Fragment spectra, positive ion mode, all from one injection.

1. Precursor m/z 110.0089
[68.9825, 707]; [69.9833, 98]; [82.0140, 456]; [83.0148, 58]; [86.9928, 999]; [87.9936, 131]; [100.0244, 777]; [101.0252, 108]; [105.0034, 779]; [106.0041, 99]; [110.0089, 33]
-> Reads as magnesium adduct ion (MgC3H4NO2+). Retention time: 0.2 min.

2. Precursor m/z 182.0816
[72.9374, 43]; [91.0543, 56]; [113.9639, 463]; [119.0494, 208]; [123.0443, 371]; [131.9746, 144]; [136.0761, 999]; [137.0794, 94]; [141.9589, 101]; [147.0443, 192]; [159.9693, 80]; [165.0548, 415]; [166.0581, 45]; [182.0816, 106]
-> [M+H]+ of C9H11NO3, probably Tyrosine, NC(Cc1ccc(O)cc1)C(=O)O. Retention time: 0.3 min.
Candidates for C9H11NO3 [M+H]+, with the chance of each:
- Tyrosine, NC(Cc1ccc(O)cc1)C(=O)O 0.79
- other 0.21
Peak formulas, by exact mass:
- m/z 91.0543 C7H7+ benzyl/tropylium
- m/z 119.0494 C8H7O+ (loss of CH5NO2)
- m/z 123.0443 C7H7O2+ (loss of C2H5NO)
- m/z 136.0761 C8H10NO+ tyrosine immonium
- m/z 147.0443 C9H7O2+ (loss of H2O + NH3)
- m/z 165.0548 C9H9O3+ (loss of NH3)
- m/z 182.0816 C9H12NO3+ (precursor)

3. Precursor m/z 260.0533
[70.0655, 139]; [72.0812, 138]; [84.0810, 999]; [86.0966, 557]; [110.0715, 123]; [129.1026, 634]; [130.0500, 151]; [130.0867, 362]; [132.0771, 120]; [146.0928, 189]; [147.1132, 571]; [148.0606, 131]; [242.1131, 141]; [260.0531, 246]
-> Best ion formula, uncertain: C6H15NO8P+. The call may need more than this one scan. Retention time: 0.3 min.
Candidates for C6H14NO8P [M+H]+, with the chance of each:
- glycero-3-phosphoserine, NC(COP(=O)(O)OCC(O)CO)C(=O)O 0.52
- NC(COP(=O)(O)OC(CO)CO)C(=O)O 0.03
- other 0.45
Peak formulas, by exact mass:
- m/z 70.0655 C4H8N+ (loss of C2H7O8P)
- m/z 72.0812 C4H10N+ (loss of C2H5O8P)
- m/z 84.0810 C5H10N+ (loss of CH5O8P)
- m/z 86.0966 C5H12N+ (loss of CH3O8P)
- m/z 130.0500 C5H8NO3+ (loss of CH7O5P)
- m/z 130.0867 C6H12NO2+ (loss of H3O6P)
- m/z 148.0606 C5H10NO4+ (loss of CH5O4P)
- m/z 260.0531 C6H15NO8P+ (precursor)

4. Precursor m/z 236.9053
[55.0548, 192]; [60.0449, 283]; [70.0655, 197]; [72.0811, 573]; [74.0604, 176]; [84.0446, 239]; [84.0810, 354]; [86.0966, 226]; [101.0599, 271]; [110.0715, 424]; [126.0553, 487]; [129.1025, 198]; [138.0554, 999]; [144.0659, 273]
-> No formula scored well. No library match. Retention time: 0.2 min.

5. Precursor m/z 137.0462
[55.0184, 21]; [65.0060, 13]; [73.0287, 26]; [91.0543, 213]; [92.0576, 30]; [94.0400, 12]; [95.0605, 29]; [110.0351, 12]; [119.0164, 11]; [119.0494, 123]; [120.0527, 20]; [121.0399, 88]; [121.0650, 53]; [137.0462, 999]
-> C5H5N4O+; most likely C5H4N4O as [M+H]+. No structure assigned. Retention time: 0.3 min.

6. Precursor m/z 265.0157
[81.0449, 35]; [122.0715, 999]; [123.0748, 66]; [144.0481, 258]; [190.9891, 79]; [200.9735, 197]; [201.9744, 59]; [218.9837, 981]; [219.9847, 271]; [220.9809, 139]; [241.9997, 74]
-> Likely inorganic or metal-containing ion. A better scan would help confirm this. Retention time: 0.2 min.

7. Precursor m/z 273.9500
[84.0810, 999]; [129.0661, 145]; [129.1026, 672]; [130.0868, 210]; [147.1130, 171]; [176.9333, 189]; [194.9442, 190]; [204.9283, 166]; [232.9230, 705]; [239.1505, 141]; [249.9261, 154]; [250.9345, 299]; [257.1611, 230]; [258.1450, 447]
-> Likely inorganic or metal-containing ion. A better scan would help confirm this. Retention time: 0.2 min.

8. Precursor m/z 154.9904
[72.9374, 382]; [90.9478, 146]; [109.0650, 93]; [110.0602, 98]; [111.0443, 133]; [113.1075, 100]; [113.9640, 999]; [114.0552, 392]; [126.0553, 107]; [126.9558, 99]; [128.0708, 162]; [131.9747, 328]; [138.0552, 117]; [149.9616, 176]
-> Reads as iron adduct ion (FeC4H7N2O+). Retention time: 0.2 min.

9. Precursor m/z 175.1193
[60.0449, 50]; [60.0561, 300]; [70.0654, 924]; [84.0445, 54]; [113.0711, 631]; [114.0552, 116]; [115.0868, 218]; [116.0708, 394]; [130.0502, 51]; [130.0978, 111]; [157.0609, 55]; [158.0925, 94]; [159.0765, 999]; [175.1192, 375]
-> Arginine, NC(N)=NCCCC(N)C(=O)O; C6H14N4O2, [M+H]+. No standard was run. Class: Carboxylic acids and derivatives. Retention time: 0.2 min.
Candidates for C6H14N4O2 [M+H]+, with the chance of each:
- Arginine, NC(N)=NCCCC(N)C(=O)O 0.91
- other 0.09
Peak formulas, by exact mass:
- m/z 60.0449 C2H6NO+ (loss of C4H9N3O)
- m/z 70.0654 C4H8N+ (loss of C2H7N3O2)
- m/z 84.0445 C4H6NO+ (loss of C2H9N3O)
- m/z 113.0711 C5H9N2O+ (loss of CH6N2O)
- m/z 114.0552 C5H8NO2+ (loss of CH7N3)
- m/z 115.0868 C5H11N2O+ (loss of CH4N2O)
- m/z 116.0708 C5H10NO2+ (piece *CCCC(N)C(=O)O)
- m/z 130.0978 C5H12N3O+ (loss of CH3NO)
- m/z 158.0925 C6H12N3O2+ (loss of NH3)
- m/z 175.1192 C6H15N4O2+ (precursor)

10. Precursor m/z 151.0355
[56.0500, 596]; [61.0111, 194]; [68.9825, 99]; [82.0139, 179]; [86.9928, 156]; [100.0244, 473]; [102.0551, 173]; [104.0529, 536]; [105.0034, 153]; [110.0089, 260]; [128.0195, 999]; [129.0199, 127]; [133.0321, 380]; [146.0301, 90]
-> Reads as magnesium adduct ion (MgC5H7N2O2+). A better scan would help confirm this. Retention time: 0.3 min.

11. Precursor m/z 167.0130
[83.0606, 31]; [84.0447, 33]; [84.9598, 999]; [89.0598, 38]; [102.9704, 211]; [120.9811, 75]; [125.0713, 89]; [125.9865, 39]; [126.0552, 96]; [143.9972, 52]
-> Reads as calcium adduct ion (CaC5H7N2O2+). Retention time: 0.2 min.

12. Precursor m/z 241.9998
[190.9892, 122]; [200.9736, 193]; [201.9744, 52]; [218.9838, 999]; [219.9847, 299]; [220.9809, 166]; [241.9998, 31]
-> Likely inorganic or metal-containing ion. Retention time: 0.2 min.

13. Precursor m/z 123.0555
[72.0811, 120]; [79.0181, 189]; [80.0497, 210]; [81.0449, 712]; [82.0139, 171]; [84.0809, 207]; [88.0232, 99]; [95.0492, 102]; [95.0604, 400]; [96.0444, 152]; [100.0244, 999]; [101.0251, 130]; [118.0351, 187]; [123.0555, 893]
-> C6H7N2O+; most likely C6H6N2O as [M+H]+. No structure assigned. Retention time: 0.3 min.

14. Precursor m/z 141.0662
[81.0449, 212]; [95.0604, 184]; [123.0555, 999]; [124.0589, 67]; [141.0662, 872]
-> Tentatively imidazole propionate, O=C(O)CCc1c[nH]cn1 (C6H8N2O2, [M+H]+). Class: Azoles. Retention time: 0.3 min.
Candidates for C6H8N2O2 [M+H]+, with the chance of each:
- imidazole propionate, O=C(O)CCc1c[nH]cn1 0.53
- 2-(1,2-dihydropyrazin-2-yl)acetic acid, O=C(O)CC1C=NC=CN1 0.05
- other 0.42
Peak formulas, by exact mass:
- m/z 81.0449 C4H5N2+ (loss of C2H4O2)
- m/z 95.0604 C5H7N2+ (loss of CH2O2)
- m/z 123.0555 C6H7N2O+ (loss of H2O)
- m/z 141.0662 C6H9N2O2+ (precursor)

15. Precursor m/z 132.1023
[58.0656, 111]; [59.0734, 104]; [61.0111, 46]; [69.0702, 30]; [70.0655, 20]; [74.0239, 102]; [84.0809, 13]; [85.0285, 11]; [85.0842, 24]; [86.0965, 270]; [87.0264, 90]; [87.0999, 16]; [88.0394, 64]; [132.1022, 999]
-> C6H14NO2+; most likely C6H13NO2 as [M+H]+. No structure assigned. Retention time: 0.3 min.
Candidates, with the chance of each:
- Leucine, CC(C)CC(N)C(=O)O as [M+H]+ 0.06
- Alanine betaine, CC(C(=O)[O-])[N+](C)(C)C as [M+H]+ 0.04
- 2-hydroxy-4,4-dimethylmorpholin-4-ium, C[N+]1(C)CCOC(O)C1 as [M]+ 0.03
- other 0.87
Peak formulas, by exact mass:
- m/z 58.0656 C3H8N+ (loss of C3H6O2)
- m/z 69.0702 C5H9+ (loss of CH5NO2)
- m/z 70.0655 C4H8N+ (loss of C2H6O2)
- m/z 74.0239 C2H4NO2+ (loss of C4H10)
- m/z 84.0809 C5H10N+ (loss of CH4O2)
- m/z 86.0965 C5H12N+ (loss of CH2O2)
- m/z 88.0394 C3H6NO2+ (loss of C3H8)
- m/z 132.1022 C6H14NO2+ (precursor)

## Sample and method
Organism or sample type: Homo sapiens
Mass spectrometer: Q Exactive
Study design: Untargeted LC-MS metabolomics of stool samples from people with inflammatory bowel disease. The runs include solvent blanks and pooled QC mixes alongside the fecal samples. No intervention or comparison groups are defined.
Preparation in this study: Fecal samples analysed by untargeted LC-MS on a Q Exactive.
Sample metadata: clinical group: inflammatory bowel disease; material: feces
Dataset: IBD Stool Samples Metabolomics
